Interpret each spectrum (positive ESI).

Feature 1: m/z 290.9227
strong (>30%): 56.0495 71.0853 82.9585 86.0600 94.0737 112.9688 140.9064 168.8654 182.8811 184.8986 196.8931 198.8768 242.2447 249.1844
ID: Low-mass fragments fit 86.0600 C4H8NO+, 71.0853 C5H11+, 56.0495 C3H6N+.

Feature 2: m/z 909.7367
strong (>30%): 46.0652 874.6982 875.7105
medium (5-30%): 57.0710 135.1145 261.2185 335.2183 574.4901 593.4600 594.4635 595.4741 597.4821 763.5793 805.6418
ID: Losses from the precursor: H2O + NH3 to 874.6982. Low-mass fragments fit 57.0710 C4H9+, 46.0652 C2H8N+.

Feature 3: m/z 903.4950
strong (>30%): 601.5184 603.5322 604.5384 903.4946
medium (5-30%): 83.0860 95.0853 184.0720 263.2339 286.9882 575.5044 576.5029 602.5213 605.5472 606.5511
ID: Low-mass fragments fit 95.0853 C7H11+, 83.0860 C6H11+.

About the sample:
Organism or sample type: Homo sapiens
Mass spectrometer: 6545 Q-TOF LC/MS
Dataset: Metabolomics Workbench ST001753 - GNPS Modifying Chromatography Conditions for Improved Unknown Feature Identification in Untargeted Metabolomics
Keywords: GNPS
